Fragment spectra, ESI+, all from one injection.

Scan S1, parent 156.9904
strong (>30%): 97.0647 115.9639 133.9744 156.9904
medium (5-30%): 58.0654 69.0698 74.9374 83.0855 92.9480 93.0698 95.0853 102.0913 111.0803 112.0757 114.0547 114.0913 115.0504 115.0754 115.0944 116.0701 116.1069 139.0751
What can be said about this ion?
Unknown. Eluted at 7.4 min.

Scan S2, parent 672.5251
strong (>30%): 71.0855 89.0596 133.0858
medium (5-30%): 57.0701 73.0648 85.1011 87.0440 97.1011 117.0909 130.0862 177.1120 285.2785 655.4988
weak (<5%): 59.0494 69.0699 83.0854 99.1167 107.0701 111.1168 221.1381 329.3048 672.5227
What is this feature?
Fragment formulas: 133.0858 C6H13O3+, 89.0596 C4H9O2+, 71.0855 C5H11+, 57.0701 C4H9+. [M+NH4]+ of C34H70O11; a weak lead is CCCCCCCCCCCCCCOCCOCCOCCOCCOCCOCCOCCOCCOCCOCCO or something close to it. Eluted at 7.7 min.
Ranked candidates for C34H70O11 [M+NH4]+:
- CCCCCCCCCCCCCCOCCOCCOCCOCCOCCOCCOCCOCCOCCOCCO, p=0.58
- not listed, p=0.42

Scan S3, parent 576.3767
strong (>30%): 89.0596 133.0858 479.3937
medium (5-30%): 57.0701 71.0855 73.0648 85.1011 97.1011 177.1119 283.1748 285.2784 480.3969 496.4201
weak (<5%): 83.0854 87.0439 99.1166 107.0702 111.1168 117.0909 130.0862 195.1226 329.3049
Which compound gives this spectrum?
Mass differences fit SO3 to 496.4201. Peaks explained: 479.3937 C26H55O7+, 133.0858 C6H13O3+, 89.0596 C4H9O2+. [M+NH4]+ of C26H54O10S; a weak lead is CCCCCCCCCCCCCCOCCOCCOCCOCCOCCOCCOS(=O)(=O)O or something close to it. Class: Organic sulfuric acids and derivatives. Eluted at 7.6 min.
Ranked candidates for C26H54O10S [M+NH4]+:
- CCCCCCCCCCCCCCOCCOCCOCCOCCOCCOCCOS(=O)(=O)O, p=0.53
- not listed, p=0.47

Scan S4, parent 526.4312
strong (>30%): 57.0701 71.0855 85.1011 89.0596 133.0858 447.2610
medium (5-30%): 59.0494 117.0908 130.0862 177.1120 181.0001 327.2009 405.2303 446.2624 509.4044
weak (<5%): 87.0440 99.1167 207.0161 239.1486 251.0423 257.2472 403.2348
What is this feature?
Mass differences fit NH3 to 509.4044. Fragment formulas: 509.4044 C27H57O8+, 327.2009 C14H31O8+, 85.1011 C6H13+, 71.0855 C5H11+, 59.0494 C3H7O+, 57.0701 C4H9+. [M+NH4]+ of C27H56O8; a weak lead is CCCCCCCCCCCCCOCCOCCOCCOCCOCCOCCOCCO or something close to it. Eluted at 7.5 min.
Ranked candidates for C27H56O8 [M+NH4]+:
- CCCCCCCCCCCCCOCCOCCOCCOCCOCCOCCOCCO, p=0.66
- CC(C)CCCCCCCCCCOCCOCCOCCOCCOCCOCCOCCO, p=0.04
- not listed, p=0.30

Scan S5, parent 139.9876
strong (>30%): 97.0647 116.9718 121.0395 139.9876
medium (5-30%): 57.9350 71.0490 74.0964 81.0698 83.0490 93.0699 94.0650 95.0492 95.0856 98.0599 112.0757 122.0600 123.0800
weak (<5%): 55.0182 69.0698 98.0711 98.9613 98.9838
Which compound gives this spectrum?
Reads as inorganic or metal-containing ion. A better scan would help confirm this. Eluted at 7.4 min.

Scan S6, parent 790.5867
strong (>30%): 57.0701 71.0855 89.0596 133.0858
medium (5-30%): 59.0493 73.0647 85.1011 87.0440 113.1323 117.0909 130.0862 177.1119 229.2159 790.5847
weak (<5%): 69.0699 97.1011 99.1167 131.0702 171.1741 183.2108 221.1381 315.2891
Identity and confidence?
C39H84NO14+; most likely C39H80O14 as [M+NH4]+. No structure assigned. Class: Organooxygen compounds. Eluted at 7.3 min.
Ranked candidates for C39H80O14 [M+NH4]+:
- CCCCCCCCCCCCCOCCOCCOCCOCCOCCOCCOCCOCCOCCOCCOCCOCCOCCO, p=0.26
- CC(C)CCCCCCCCCCOCCOCCOCCOCCOCCOCCOCCOCCOCCOCCOCCOCCOCCO, p=0.05
- not listed, p=0.69

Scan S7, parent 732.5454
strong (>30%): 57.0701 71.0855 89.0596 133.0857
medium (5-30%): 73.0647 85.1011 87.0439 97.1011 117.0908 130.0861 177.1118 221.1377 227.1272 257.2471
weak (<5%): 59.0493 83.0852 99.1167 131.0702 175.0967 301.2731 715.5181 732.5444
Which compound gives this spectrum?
Main product ions: 133.0857 C6H13O3+, 89.0596 C4H9O2+, 71.0855 C5H11+. C36H78NO13+; most likely C36H74O13 as [M+NH4]+. No structure assigned. Eluted at 7.2 min.
Ranked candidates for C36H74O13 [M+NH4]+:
- CCCCCCCCCCCCOCCOCCOCCOCCOCCOCCOCCOCCOCCOCCOCCOCCO, p=0.46
- not listed, p=0.54

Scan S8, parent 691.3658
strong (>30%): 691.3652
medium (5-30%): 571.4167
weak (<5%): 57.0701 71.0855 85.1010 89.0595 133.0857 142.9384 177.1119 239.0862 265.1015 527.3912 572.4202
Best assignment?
Small ions: 133.0857 C6H13O3+, 89.0595 C4H9O2+, 71.0855 C5H11+. Eluted at 7.7 min.

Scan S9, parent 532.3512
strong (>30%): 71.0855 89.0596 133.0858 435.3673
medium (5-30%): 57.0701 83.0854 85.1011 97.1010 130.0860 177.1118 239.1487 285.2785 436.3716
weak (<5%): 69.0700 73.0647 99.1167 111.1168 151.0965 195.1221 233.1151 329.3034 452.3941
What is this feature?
Fragment formulas: 435.3673 C24H51O6+, 133.0858 C6H13O3+, 89.0596 C4H9O2+, 71.0855 C5H11+. [M+NH4]+ of C24H50O9S; a weak lead is CCCCCCCCCCCCCCOCCOCCOCCOCCOCCOS(=O)(=O)O or something close to it. Eluted at 7.7 min.
Ranked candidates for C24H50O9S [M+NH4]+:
- CCCCCCCCCCCCCCOCCOCCOCCOCCOCCOS(=O)(=O)O, p=0.68
- not listed, p=0.32

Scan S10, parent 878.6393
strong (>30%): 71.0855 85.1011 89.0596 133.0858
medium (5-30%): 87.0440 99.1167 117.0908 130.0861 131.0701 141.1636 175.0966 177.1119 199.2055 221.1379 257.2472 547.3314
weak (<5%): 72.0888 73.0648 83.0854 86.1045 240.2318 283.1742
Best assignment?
[M+NH4]+ of C43H88O16; a weak lead is CCCCCCCCCCCCCOCCOCCOCCOCCOCCOCCOCCOCCOCCOCCOCCOCCOCCOCCOCCO or something close to it. Eluted at 7.4 min.
Ranked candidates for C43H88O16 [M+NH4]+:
- CCCCCCCCCCCCCOCCOCCOCCOCCOCCOCCOCCOCCOCCOCCOCCOCCOCCOCCOCCO, p=0.14
- not listed, p=0.86

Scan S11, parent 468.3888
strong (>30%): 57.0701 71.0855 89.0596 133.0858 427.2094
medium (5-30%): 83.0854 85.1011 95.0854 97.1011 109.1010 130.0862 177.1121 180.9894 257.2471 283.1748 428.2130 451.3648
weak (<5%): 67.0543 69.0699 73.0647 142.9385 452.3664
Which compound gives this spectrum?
Peaks explained: 85.1011 C6H13+, 71.0855 C5H11+, 57.0701 C4H9+. [M+NH4]+ of C24H50O7; a weak lead is Hexaethylene glycol monododecyl ether, CCCCCCCCCCCCOCCOCCOCCOCCOCCOCCO or something close to it. Class: Organooxygen compounds. Eluted at 7.4 min.
Ranked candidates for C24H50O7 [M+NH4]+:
- Hexaethylene glycol monododecyl ether, CCCCCCCCCCCCOCCOCCOCCOCCOCCOCCO, p=0.54
- not listed, p=0.46

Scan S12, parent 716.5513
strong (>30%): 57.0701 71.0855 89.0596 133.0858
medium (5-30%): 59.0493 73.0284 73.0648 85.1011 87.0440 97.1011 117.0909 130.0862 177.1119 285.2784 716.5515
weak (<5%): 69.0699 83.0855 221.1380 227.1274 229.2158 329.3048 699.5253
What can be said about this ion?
Assigned ions: 133.0858 C6H13O3+, 89.0596 C4H9O2+, 71.0855 C5H11+. [M+NH4]+ of C36H74O12; a weak lead is CCCCCCCCCCCCCCOCCOCCOCCOCCOCCOCCOCCOCCOCCOCCOCCO or something close to it. Eluted at 7.7 min.
Ranked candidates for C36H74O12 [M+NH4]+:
- CCCCCCCCCCCCCCOCCOCCOCCOCCOCCOCCOCCOCCOCCOCCOCCO, p=0.55
- not listed, p=0.45

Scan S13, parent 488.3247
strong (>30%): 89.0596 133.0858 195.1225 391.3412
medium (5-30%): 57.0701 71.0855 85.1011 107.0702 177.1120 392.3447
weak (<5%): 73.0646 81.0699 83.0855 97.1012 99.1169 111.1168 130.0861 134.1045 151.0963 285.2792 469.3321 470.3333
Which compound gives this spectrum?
[M+NH4]+ of C22H46O8S; probably CCCCCCCCCCCCCCOCCOCCOCCOCCOS(=O)(=O)O or a near isomer. Class: Organic sulfuric acids and derivatives. Eluted at 7.7 min.
Ranked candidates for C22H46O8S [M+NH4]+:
- CCCCCCCCCCCCCCOCCOCCOCCOCCOS(=O)(=O)O, p=0.73
- not listed, p=0.27

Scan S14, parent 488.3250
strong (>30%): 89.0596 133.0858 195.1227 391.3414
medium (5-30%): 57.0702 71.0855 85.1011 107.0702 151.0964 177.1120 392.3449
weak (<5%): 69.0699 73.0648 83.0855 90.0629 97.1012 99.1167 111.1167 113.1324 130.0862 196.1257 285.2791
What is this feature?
Fragment formulas: 391.3414 C22H47O5+, 195.1227 C8H19O5+, 133.0858 C6H13O3+, 89.0596 C4H9O2+. [M+NH4]+ of C22H46O8S; probably CCCCCCCCCCCCCCOCCOCCOCCOCCOS(=O)(=O)O or a near isomer. Class: Organic sulfuric acids and derivatives. Eluted at 7.5 min.
Ranked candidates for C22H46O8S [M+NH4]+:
- CCCCCCCCCCCCCCOCCOCCOCCOCCOS(=O)(=O)O, p=0.73
- not listed, p=0.27

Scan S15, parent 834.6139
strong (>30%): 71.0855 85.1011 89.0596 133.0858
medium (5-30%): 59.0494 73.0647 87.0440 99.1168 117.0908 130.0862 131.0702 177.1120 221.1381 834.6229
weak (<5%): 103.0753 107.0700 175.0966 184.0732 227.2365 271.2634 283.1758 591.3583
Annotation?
Main product ions: 177.1120 C8H17O4+, 133.0858 C6H13O3+, 89.0596 C4H9O2+, 87.0440 C4H7O2+, 85.1011 C6H13+, 71.0855 C5H11+. [M+NH4]+ of C41H84O15; a weak lead is CCCCCCCCCCCCCOCCOCCOCCOCCOCCOCCOCCOCCOCCOCCOCCOCCOCCOCCO or something close to it. Eluted at 7.5 min.
Ranked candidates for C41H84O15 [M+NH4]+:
- CCCCCCCCCCCCCOCCOCCOCCOCCOCCOCCOCCOCCOCCOCCOCCOCCOCCOCCO, p=0.15
- CCCCCCCCCCOCC(C)OCC(C)OCC(C)OCCOCCOCCOCCOCCOCCOCCOCCOCCOCCOCCO (in silico), p=0.10
- not listed, p=0.75

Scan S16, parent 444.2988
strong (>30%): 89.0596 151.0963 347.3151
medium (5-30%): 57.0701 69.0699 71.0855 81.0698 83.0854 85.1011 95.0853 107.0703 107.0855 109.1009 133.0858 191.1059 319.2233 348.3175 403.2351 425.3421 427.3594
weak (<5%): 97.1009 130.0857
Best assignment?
Main product ions: 347.3151 C20H43O4+, 151.0963 C6H15O4+, 133.0858 C6H13O3+, 89.0596 C4H9O2+, 71.0855 C5H11+, 57.0701 C4H9+. [M+NH4]+ of C20H42O7S; a weak lead is 2-[2-(2-tetradecoxyethoxy)ethoxy]ethyl hydrogen sulfate, CCCCCCCCCCCCCCOCCOCCOCCOS(=O)(=O)O or something close to it. Eluted at 7.8 min.
Ranked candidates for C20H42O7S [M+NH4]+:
- 2-[2-(2-tetradecoxyethoxy)ethoxy]ethyl hydrogen sulfate, CCCCCCCCCCCCCCOCCOCCOCCOS(=O)(=O)O, p=0.59
- not listed, p=0.41

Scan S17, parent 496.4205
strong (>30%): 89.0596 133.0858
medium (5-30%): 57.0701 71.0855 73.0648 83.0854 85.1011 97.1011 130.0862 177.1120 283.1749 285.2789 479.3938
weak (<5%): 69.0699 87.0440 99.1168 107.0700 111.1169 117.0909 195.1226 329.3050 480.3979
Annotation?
Mass differences fit NH3 to 479.3938. Fragments: 479.3938 C26H55O7+, 85.1011 C6H13+, 71.0855 C5H11+, 57.0701 C4H9+. [M+NH4]+ of C26H54O7; a weak lead is 3,6,9,12,15,18-Hexaoxadotriacontan-1-ol, CCCCCCCCCCCCCCOCCOCCOCCOCCOCCOCCO or something close to it. Eluted at 7.7 min.
Ranked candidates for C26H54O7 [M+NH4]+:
- 3,6,9,12,15,18-Hexaoxadotriacontan-1-ol, CCCCCCCCCCCCCCOCCOCCOCCOCCOCCOCCO, p=0.57
- not listed, p=0.43

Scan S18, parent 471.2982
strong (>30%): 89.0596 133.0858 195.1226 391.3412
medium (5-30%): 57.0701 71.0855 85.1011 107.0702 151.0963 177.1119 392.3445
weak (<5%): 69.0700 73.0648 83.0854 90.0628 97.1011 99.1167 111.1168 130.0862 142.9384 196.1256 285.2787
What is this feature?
Mass differences fit SO3 to 391.3412. C22H47O8S+; most likely C22H46O8S as [M+H]+. No structure assigned. Eluted at 7.5 min.
Ranked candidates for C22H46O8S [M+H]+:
- CCCCCCCCCCCCCCOCCOCCOCCOCCOS(=O)(=O)O, p=0.49
- not listed, p=0.51

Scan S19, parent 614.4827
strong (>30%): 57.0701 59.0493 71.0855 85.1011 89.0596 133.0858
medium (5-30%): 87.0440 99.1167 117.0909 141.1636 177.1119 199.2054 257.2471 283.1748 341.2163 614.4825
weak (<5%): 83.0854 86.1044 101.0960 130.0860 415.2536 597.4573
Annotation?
Fragment formulas: 85.1011 C6H13+, 71.0855 C5H11+, 57.0701 C4H9+. [M+NH4]+ of C31H64O10; a weak lead is CCCCCCCCCCOCC(C)OCC(C)OCC(C)OCCOCCOCCOCCOCCOCCO or something close to it. Class: Organooxygen compounds. Eluted at 7.5 min.
Ranked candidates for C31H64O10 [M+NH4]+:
- CCCCCCCCCCOCC(C)OCC(C)OCC(C)OCCOCCOCCOCCOCCOCCO, p=0.60
- CCCCCCCCCCCCCOCCOCCOCCOCCOCCOCCOCCOCCOCCO, p=0.06
- not listed, p=0.34

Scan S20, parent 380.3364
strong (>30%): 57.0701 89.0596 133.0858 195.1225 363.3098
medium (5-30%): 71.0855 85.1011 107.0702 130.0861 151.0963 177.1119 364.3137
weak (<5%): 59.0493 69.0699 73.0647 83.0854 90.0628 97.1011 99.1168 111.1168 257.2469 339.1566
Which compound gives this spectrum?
Mass differences fit NH3 to 363.3098. Fragment formulas: 363.3098 C20H43O5+, 195.1225 C8H19O5+, 57.0701 C4H9+. [M+NH4]+ of C20H42O5; probably 3,6,9,12-Tetraoxatetracosan-1-ol, CCCCCCCCCCCCOCCOCCOCCOCCO or a near isomer. Class: Organooxygen compounds. Eluted at 7.3 min.
Ranked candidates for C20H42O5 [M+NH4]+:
- 3,6,9,12-Tetraoxatetracosan-1-ol, CCCCCCCCCCCCOCCOCCOCCOCCO, p=0.80
- 2-[2-[2-[2-(3-methylundecoxy)ethoxy]ethoxy]ethoxy]ethanol, CCCCCCCCC(C)CCOCCOCCOCCOCCO, p=0.06
- not listed, p=0.14

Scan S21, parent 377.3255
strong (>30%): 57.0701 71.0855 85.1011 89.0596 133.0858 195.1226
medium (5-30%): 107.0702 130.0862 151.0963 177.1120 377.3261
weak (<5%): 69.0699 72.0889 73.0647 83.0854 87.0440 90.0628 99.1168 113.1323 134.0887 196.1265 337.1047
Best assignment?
Main product ions: 195.1226 C8H19O5+, 71.0855 C5H11+. [M+H]+ of C21H44O5; a weak lead is 2-[2-[2-(2-tridecoxyethoxy)ethoxy]ethoxy]ethanol, CCCCCCCCCCCCCOCCOCCOCCOCCO or something close to it. Eluted at 7.5 min.
Ranked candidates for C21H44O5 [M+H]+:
- 2-[2-[2-(2-tridecoxyethoxy)ethoxy]ethoxy]ethanol, CCCCCCCCCCCCCOCCOCCOCCOCCO, p=0.58
- not listed, p=0.42

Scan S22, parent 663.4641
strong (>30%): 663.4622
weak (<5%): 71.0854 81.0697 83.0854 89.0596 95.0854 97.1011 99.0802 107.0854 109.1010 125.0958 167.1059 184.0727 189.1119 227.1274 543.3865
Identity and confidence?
C33H68NaO11+; most likely C33H68O11 as [M+Na]+. No structure assigned. Another ion of the same compound would help confirm this. Eluted at 7.4 min.

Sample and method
Source given for the study: built environment
MS platform: Q Exactive
Preparation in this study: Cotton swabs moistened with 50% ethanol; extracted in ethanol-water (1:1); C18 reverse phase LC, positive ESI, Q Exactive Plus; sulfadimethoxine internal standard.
Extract: 50% ethanol
Setting: office building
Material: metal surface swab
Surface location: garbage_can
Method: C18 positive ESI Q Exactive Plus
Data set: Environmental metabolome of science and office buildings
